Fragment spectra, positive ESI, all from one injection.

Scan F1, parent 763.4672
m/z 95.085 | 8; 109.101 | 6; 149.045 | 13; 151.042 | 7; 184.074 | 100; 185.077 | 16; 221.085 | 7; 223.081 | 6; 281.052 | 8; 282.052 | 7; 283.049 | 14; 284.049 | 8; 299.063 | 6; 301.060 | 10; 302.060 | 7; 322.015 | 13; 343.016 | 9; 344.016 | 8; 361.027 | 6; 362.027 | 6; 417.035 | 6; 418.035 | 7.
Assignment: By mass alone: 109.101 C8H13+, 95.085 C7H11+. Retention time: 63.5 min.

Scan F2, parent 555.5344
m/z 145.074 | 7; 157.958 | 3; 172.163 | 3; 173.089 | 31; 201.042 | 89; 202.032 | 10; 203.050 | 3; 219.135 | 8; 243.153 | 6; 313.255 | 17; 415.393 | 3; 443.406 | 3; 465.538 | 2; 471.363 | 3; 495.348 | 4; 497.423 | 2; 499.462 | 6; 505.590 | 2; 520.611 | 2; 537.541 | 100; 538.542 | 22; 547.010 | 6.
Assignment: Best ion formula, uncertain: C35H71O4+. This scan alone may not settle the call. Retention time: 63.5 min.

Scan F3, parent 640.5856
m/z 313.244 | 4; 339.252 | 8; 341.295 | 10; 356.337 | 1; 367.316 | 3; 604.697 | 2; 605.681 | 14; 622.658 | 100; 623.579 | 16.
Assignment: Best ion formula, uncertain: C39H78NO5+. Some main peaks are unassigned, so the spectrum may be mixed. Retention time: 63.5 min.

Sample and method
Sample origin: Homo sapiens
Acquired on: LTQ Orbitrap Velos
This injection: method: lipidomics, positive mode; treatment: mock infection; material: Calu-3 2B4 cells; time: 12 hours
Data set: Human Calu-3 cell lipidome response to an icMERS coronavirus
